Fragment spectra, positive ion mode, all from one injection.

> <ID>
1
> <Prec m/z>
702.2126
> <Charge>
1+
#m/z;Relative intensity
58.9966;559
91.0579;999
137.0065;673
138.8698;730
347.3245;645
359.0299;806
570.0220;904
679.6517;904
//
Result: Reads as siloxane background ion. This scan alone may not settle the call. Estimated probability 0.93. Eluted at 1.8 min.

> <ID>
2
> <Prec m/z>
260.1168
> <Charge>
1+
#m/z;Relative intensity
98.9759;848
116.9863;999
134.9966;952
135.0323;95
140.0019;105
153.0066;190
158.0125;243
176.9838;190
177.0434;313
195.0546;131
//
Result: Reads as calcium adduct ion (CaC10H22NO4+). Estimated probability 0.93. Eluted at 1.9 min.

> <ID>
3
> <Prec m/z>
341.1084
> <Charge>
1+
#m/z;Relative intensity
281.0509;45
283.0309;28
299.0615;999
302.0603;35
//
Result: Reads as siloxane background ion. Estimated probability 0.95. Eluted at 1.9 min.

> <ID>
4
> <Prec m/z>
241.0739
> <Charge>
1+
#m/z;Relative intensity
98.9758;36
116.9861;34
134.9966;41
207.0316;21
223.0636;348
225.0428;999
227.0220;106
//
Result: Reads as siloxane background ion. Estimated probability 0.95. Eluted at 1.9 min.

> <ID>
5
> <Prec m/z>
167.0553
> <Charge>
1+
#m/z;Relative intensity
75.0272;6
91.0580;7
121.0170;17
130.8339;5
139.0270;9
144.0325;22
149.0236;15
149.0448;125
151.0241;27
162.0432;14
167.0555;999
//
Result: Tentatively Xylonic acid, O=C(O)C(O)C(O)C(O)CO (C5H10O6, [M+H]+). Estimated probability 0.70. Eluted at 1.9 min.
Ranked candidates for C5H10O6 [M+H]+: Xylonic acid, O=C(O)C(O)C(O)C(O)CO 70%; not listed 30%
Peaks: 167.0555 = precursor; 151.0241 = C4H7O6+; 149.0448 = C5H9O5+

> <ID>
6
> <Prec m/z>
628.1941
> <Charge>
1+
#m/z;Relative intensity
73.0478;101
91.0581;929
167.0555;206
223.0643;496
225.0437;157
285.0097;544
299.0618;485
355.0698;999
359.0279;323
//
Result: Reads as siloxane background ion. Estimated probability 0.95. Eluted at 1.9 min.

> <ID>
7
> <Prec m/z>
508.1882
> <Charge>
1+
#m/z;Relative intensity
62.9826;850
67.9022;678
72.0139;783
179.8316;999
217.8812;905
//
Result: Reads as siloxane background ion. This scan alone may not settle the call. Estimated probability 0.93. Eluted at 1.9 min.

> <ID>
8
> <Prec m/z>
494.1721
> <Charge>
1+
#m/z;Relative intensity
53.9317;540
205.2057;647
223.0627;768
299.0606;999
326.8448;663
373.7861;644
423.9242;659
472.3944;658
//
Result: Reads as siloxane background ion. This scan alone may not settle the call. Estimated probability 0.93. Eluted at 1.9 min.

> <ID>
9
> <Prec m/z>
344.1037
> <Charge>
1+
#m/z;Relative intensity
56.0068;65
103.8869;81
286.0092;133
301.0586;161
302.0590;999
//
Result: Ranked ion formulas (unconfirmed): C18H19NO4P+ 0.10. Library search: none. Eluted at 1.9 min.

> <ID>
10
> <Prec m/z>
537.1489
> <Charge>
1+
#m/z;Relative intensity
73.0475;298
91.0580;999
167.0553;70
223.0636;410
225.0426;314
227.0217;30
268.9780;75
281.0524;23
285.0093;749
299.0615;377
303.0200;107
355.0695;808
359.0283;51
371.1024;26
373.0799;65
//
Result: Reads as siloxane background ion. Estimated probability 0.95. Eluted at 1.9 min.

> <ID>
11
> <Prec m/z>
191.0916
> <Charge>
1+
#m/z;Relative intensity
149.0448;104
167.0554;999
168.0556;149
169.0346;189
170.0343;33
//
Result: Reads as siloxane background ion. Estimated probability 0.95. Eluted at 1.9 min.

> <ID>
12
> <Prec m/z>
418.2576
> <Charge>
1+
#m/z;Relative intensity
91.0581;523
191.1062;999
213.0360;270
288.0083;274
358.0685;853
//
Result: Best ion formula, uncertain: C24H36NO5+. This scan alone may not settle the call. Some main peaks are unassigned, so the spectrum may be mixed. The spectrum may be mixed. Eluted at 1.9 min.

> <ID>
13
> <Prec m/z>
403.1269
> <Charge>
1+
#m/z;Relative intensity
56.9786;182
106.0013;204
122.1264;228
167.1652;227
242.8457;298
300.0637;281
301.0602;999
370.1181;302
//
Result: Best ion formula, uncertain: C21H20N2NaO5+. This scan alone may not settle the call. Estimated probability 0.73. Eluted at 1.9 min.
Ranked candidates for C21H20N2O5 [M+Na]+: Varespladib, CCc1c(C(=O)C(N)=O)c2c(OCC(=O)O)cccc2n1Cc1ccccc1 33%; not listed 67%
Peaks: 300.0637 = C17H11NNaO3+

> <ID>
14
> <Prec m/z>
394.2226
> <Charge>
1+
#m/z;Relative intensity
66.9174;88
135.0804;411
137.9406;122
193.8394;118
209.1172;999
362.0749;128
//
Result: Likely Bisphenol A bis(2,3-dihydroxypropyl) ether, CC(C)(c1ccc(OCC(O)CO)cc1)c1ccc(OCC(O)CO)cc1 (C21H28O6, [M+NH4]+). Class: Benzene and substituted derivatives. Estimated probability 0.84. Eluted at 1.9 min.
Ranked candidates for C21H28O6 [M+NH4]+: Bisphenol A bis(2,3-dihydroxypropyl) ether, CC(C)(c1ccc(OCC(O)CO)cc1)c1ccc(OCC(O)CO)cc1 84%; CC(C)(c1ccc(OCCOCO)cc1)c1ccc(OCCOCO)cc1 3%; not listed 13%
Peaks: 209.1172 = C12H17O3+; 135.0804 = C9H11O+

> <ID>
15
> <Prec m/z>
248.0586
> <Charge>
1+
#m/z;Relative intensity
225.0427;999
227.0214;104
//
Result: Reads as siloxane background ion. This scan alone may not settle the call. Estimated probability 0.93. Eluted at 1.9 min.

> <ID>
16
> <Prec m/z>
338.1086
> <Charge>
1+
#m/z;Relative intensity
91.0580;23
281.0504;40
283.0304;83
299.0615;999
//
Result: Reads as siloxane background ion. Estimated probability 0.95. Eluted at 1.9 min.

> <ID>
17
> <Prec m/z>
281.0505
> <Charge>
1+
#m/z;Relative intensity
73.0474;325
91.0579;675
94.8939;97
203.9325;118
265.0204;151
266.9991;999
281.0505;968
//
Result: Reads as siloxane background ion. Estimated probability 0.95. Eluted at 1.9 min.

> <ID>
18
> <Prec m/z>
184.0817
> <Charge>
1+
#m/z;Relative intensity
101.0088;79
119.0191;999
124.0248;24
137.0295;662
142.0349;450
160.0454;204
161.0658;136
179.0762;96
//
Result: Reads as magnesium adduct ion (MgC7H14NO3+). Estimated probability 0.67. Eluted at 1.9 min.

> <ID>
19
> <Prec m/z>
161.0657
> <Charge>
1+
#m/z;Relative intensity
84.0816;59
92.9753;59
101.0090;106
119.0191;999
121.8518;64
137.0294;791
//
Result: Reads as magnesium adduct ion (MgC5H13O4+). Estimated probability 0.81. Eluted at 2.0 min.

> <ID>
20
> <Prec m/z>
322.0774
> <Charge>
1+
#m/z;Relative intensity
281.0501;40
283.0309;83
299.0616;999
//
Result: Reads as siloxane background ion. Estimated probability 0.95. Eluted at 2.0 min.

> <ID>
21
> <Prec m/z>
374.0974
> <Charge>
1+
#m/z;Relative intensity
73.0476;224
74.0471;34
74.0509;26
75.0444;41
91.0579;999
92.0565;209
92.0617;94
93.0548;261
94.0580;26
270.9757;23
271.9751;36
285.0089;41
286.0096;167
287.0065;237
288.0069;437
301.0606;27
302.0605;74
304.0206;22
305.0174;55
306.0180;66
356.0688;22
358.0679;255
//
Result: Ranked ion formulas (unconfirmed): C15H18F2N3O4S+ 0.60. The first would be C15H17F2N3O4S as [M+H]+. Assuming C15H18F2N3O4S+: peaks explained: 358.0679 C14H14F2N3O4S+, 302.0605 C11H13FN3O4S+, 286.0096 C10H6F2N3O3S+, 93.0548 C3H9O3+, 91.0579 C4H11S+, 75.0444 C3H7O2+. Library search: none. Eluted at 2.0 min.

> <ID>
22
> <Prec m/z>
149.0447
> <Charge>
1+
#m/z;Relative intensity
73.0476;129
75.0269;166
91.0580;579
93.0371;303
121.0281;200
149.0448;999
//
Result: Best ion formula, uncertain: C5H9O5+. Another ion of the same compound would help confirm this. Eluted at 2.0 min.

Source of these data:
Source: Homo sapiens
MS platform: Thermo Scientific Q Exactive Orbitrap
Sample metadata: time: run-in start (before transplantation); method: lipidomics positive mode; material: cerebrospinal fluid; treatment: intracerebroventricular transplantation of allogeneic neural stem cells; clinical group: secondary progressive multiple sclerosis; time group: START
Title: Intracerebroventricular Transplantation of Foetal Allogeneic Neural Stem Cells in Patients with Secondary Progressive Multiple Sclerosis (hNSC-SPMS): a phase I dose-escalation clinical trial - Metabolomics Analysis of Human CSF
